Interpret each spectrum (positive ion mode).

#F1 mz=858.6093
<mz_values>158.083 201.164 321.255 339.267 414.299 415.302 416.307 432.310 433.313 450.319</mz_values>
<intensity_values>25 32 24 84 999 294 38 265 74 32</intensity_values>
<ion>"" "" "" "C24H35O+" "" "" "" "C26H42NO4+" "" ""</ion>
Which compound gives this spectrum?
Tentative composition C50H84NO10+. Another ion of the same compound would help confirm this. RT 5.0 min.

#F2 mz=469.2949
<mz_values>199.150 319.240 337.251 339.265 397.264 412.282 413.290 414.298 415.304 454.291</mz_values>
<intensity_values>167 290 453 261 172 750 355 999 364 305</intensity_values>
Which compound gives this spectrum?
Tentative composition C27H42NaO5+. Another ion of the same compound would help confirm this. Some main peaks are unassigned, so the spectrum may be mixed. RT 5.2 min.

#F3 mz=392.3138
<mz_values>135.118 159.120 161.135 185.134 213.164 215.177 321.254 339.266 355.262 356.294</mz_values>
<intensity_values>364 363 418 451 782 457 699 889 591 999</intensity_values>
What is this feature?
Ion formula C24H42NO3+; adduct and structure open. A better scan would help confirm this. Some main peaks are unassigned, so the spectrum may be mixed. RT 5.2 min.

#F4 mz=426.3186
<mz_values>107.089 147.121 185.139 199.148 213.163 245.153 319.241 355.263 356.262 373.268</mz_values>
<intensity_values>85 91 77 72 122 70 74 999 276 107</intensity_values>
<ion>"" "" "" "C15H19+" "C16H21+" "" "" "C24H35O2+" "C23H34NO2+" ""</ion>
Identity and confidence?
Ion formula C24H44NO5+; adduct and structure open. Likely class: Steroids and steroid derivatives. A better scan would help confirm this. RT 5.2 min.

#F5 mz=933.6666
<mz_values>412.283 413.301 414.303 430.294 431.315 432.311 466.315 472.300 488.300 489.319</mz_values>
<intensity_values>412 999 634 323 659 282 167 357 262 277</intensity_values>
<ion>"" "" "" "" "C27H43O4+" "" "" "" "" ""</ion>
Annotation?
Ion C54H93O12+, likely [2M+H]+ of C27H46O6; structure open. Likely class: Steroids and steroid derivatives. Another ion of the same compound would help confirm this. RT 5.2 min.

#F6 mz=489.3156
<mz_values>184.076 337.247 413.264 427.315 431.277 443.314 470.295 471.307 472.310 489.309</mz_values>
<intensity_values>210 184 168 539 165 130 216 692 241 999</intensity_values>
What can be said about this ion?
Neutral losses: H2O to 471.307, CH2O2 to 443.314. Candidate ion formulas, none certain: C28H45N2O3S+ (score 0.10, explains 86%). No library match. RT 5.3 min.

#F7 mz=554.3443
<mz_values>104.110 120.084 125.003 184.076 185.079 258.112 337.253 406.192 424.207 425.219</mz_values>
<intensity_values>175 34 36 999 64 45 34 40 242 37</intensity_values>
<ion>"" "" "" "" "" "" "" "" "C18H35NO8P+" ""</ion>
Best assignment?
Ion C26H53NO9P+, likely [M+H]+ of C26H52NO9P; structure open. Likely class: Glycerophospholipids. A better scan would help confirm this. RT 5.3 min.
Chance of each structure for C26H52NO9P [M+H]+: CC(=O)OC(COCCCCCCCCCCCCCCCC(=O)O)COP(=O)([O-])OCC[N+](C)(C)C (0.08) | none of these (0.92)

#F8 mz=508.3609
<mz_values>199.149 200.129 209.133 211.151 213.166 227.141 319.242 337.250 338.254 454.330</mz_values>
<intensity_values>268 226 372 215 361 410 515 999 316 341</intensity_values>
<ion>"C15H19+" "C10H18NO3+" "C16H17+" "" "C16H21+" "" "" "" "" "C29H44NO3+"</ion>
Best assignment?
Tentatively CC(C)OC(=O)CNC(=O)CCC(C)C1CCC2C3C(O)CC4CC(O)CCC4(C)C3CC(O)C12C (C29H49NO6, [M+H]+). Likely class: Steroids and steroid derivatives. RT 5.3 min.
Chance of each structure for C29H49NO6 [M+H]+: CC(C)OC(=O)CNC(=O)CCC(C)C1CCC2C3C(O)CC4CC(O)CCC4(C)C3CC(O)C12C (0.59) | Val-CA, CC(C)C(NC(=O)CCC(C)C1CCC2C3C(O)CC4CC(O)CCC4(C)C3CC(O)C12C)C(=O)O (0.03) | none of these (0.38)

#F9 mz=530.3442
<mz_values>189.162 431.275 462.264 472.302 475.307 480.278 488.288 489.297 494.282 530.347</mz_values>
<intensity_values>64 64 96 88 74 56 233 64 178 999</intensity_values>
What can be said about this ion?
Tentative composition C29H49NNaO6+. A better scan would help confirm this. RT 5.3 min.

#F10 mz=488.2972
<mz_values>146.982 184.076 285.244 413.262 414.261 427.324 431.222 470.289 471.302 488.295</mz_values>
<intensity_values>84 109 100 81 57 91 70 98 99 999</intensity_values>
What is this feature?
Neutral losses: H2O to 470.289. No confident formula. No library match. RT 5.3 min.

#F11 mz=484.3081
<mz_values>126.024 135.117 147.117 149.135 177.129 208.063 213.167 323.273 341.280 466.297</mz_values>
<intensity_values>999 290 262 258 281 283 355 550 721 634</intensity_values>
<ion>"" "C10H15+" "C11H15+" "" "" "" "C13H25S+" "C24H35+" "" "C26H44NO4S+"</ion>
Best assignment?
Ion formula C26H46NO5S+; adduct and structure open. Likely class: Steroids and steroid derivatives. RT 5.3 min.

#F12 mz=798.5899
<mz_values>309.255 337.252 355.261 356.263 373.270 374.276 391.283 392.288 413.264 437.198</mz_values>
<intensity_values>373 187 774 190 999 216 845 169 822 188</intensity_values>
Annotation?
Tentative composition C48H80NO8+. Another ion of the same compound would help confirm this. RT 5.4 min.

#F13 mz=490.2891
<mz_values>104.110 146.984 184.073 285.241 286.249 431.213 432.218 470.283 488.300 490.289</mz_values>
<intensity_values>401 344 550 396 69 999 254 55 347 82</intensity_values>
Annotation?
Ion formula C22H46NNaO7P+; adduct and structure open. A better scan would help confirm this. RT 5.4 min.

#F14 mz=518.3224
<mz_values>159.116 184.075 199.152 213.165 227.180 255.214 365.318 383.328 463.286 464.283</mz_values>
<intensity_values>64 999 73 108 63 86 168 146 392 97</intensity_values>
<ion>"C12H15+" "" "" "C16H21+" "C17H23+" "" "C20H46O3P+" "" "" ""</ion>
What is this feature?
A weak lead: LPC 18:3, C26H48NO7P, [M+H]+. RT 5.4 min.

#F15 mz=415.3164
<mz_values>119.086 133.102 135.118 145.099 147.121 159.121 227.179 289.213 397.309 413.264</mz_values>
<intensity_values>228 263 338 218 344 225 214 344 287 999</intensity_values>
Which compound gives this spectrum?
Tentative composition C27H43O3+. RT 5.5 min.

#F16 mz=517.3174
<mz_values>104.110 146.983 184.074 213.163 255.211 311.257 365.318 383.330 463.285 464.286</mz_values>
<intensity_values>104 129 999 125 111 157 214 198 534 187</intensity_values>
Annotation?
Neutral losses: 3 H2O to 463.285. No confident formula. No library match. RT 5.5 min.

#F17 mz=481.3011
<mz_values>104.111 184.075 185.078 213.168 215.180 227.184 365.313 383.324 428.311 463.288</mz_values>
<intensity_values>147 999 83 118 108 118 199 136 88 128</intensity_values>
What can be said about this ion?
Neutral losses: H3PO4 to 383.324. No confident formula. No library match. RT 5.5 min.

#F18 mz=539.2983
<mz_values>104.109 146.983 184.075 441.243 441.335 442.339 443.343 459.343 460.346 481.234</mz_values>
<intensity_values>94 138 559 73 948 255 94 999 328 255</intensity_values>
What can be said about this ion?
Neutral losses: SO3 to 459.343. Low-mass fragments fit 104.109 C5H14NO+. No confident formula. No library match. RT 5.5 min.

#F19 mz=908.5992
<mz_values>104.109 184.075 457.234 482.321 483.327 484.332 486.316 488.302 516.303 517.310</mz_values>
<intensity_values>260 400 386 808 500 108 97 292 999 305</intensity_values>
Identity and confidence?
Tentative composition C50H87NO11P+. RT 5.6 min.

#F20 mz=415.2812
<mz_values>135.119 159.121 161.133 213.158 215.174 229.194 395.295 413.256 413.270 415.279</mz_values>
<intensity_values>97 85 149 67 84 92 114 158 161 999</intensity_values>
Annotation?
Tentative composition C24H40NaO4+. RT 5.7 min.

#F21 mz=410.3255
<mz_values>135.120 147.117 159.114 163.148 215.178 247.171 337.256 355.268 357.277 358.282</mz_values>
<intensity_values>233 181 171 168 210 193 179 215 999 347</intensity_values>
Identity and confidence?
Ion C24H44NO4+, likely [M+NH4]+ of C24H40O4; structure open. Some main peaks are unassigned, so the spectrum may be mixed. RT 5.7 min.

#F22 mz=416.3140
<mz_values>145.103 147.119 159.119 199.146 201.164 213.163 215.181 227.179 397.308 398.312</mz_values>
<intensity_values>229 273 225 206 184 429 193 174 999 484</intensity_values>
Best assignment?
Ion formula C26H42NO3+; adduct and structure open. A better scan would help confirm this. Some main peaks are unassigned, so the spectrum may be mixed. RT 5.7 min.

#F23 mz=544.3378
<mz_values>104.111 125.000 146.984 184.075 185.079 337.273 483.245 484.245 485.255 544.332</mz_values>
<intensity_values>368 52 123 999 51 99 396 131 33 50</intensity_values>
<ion>"" "C2H6O4P+" "C4H4O4P+" "" "" "C21H37O3+" "" "" "" ""</ion>
What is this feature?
Likely the lipid LPC 20:4 (C28H50NO7P, [M+H]+). RT 5.8 min.

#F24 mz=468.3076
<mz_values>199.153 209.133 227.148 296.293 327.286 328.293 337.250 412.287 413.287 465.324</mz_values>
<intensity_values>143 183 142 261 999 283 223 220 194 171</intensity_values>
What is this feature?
Tentative composition C22H47NO7P+. RT 6.1 min.

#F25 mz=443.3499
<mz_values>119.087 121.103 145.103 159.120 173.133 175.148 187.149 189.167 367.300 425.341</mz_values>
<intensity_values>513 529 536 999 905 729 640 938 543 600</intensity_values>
<ion>"C9H11+" "C9H13+" "C11H13+" "" "C13H17+" "C13H19+" "C14H19+" "" "C26H39O+" "C29H45O2+"</ion>
Best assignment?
Ion formula C29H47O3+; adduct and structure open. RT 6.1 min.

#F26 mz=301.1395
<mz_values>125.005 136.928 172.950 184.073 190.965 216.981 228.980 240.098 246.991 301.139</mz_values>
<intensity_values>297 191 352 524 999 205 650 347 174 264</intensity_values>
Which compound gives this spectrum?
Reads as calcium adduct ion (CaC10H26N2O4Na+). RT 6.3 min.

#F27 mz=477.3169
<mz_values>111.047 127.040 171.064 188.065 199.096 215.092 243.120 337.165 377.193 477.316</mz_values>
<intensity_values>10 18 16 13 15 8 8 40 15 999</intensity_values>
<ion>"" "C6H7O3+" "" "" "" "C10H15O5+" "C10H20NaO5+" "C16H26NaO6+" "C19H30NaO6+" "precursor"</ion>
What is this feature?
Ion C26H46NaO6+, likely [M+Na]+ of C26H46O6; structure open. A better scan would help confirm this. RT 6.7 min.

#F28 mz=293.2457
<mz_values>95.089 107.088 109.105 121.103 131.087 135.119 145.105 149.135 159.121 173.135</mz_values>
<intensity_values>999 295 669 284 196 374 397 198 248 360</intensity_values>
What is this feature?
Ion formula C19H33O2+; adduct and structure open. A better scan would help confirm this. Some main peaks are unassigned, so the spectrum may be mixed. RT 6.8 min.

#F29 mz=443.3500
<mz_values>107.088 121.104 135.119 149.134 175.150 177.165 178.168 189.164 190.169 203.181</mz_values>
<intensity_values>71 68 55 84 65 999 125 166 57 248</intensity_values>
<ion>"" "" "C10H15+" "C11H17+" "C13H19+" "C13H21+" "" "C14H21+" "" "C15H23+"</ion>
Best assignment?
Ion C29H47O3+, likely [M+H]+ of C29H46O3; structure open. Likely class: Prenol lipids. RT 6.9 min.

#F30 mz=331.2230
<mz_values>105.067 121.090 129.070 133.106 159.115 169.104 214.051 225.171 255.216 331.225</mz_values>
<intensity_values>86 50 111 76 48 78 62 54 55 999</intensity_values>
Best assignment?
Ion formula C19H32NaO3+; adduct and structure open. Another ion of the same compound would help confirm this. RT 7.0 min.

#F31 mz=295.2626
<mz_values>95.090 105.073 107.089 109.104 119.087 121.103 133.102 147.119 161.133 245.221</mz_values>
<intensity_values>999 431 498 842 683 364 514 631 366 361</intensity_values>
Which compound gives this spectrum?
Tentative composition C19H35O2+. A better scan would help confirm this. Some main peaks are unassigned, so the spectrum may be mixed. RT 7.1 min.

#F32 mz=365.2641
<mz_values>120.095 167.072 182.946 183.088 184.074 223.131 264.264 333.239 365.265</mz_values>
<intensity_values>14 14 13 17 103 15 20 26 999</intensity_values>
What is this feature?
Neutral losses: CH4O to 333.239. Candidate ion formulas, none certain: C17H37N2O6+ (score 0.30, explains 79%). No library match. RT 7.1 min.

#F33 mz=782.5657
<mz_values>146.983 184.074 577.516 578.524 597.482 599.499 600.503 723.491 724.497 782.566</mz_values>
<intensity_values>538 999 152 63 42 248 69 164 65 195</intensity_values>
<ion>"" "" "" "" "" "" "" "C39H73NaO8P+" "C38H72NNaO8P+" "precursor"</ion>
Annotation?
Tentative composition C42H82NNaO8P+. Likely class: Glycerophospholipids. RT 7.3 min.

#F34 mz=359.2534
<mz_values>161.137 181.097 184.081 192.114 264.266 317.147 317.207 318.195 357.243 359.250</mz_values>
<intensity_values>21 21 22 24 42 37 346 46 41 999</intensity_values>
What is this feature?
Neutral losses: C3H6 to 317.207. Candidate ion formulas, none certain: C18H35N2O5+ (score 0.10, explains 58%). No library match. RT 7.5 min.

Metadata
Source given for the study: animalia
Instrument: maXis
Preparation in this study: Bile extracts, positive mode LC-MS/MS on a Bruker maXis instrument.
Material: bile
Method: positive mode LC-MS/MS, maXis
Title: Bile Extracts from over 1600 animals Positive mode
Keywords: Bile Acids, Animals, Bile Salts
